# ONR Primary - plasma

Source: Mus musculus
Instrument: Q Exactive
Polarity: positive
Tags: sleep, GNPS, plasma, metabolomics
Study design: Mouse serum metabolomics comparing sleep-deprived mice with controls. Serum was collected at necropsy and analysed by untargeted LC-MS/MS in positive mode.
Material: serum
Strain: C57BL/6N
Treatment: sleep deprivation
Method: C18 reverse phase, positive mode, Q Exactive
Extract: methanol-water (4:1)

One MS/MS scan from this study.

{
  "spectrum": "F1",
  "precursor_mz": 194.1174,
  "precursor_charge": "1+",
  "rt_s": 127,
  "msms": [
  {"mz": 194.1175, "intensity": 100, "ann": "C11H16NO2+ (precursor)"},
  {"mz": 109.9586, "intensity": 63},
  {"mz": 135.0440, "intensity": 59, "ann": "C8H7O2+ loss of C3H9N"},
  {"mz": 91.0542, "intensity": 30, "ann": "C7H7+ loss of C4H9NO2"},
  {"mz": 76.0395, "intensity": 20, "ann": "C2H6NO2+ loss of C9H10"},
  {"mz": 58.0656, "intensity": 19, "ann": "C3H8N+ loss of C8H8O2"},
  {"mz": 108.9610, "intensity": 17},
  {"mz": 111.9684, "intensity": 14},
  {"mz": 153.9484, "intensity": 12},
  {"mz": 171.9591, "intensity": 8},
  {"mz": 138.0662, "intensity": 7},
  {"mz": 141.9703, "intensity": 6},
  {"mz": 129.9790, "intensity": 4},
  {"mz": 112.9667, "intensity": 4},
  {"mz": 107.9598, "intensity": 4},
  {"mz": 152.9508, "intensity": 4},
  {"mz": 170.9735, "intensity": 3},
  {"mz": 152.9952, "intensity": 3}
]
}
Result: Likely formula C11H16NO2 ([M]+, ion C11H16NO2+).
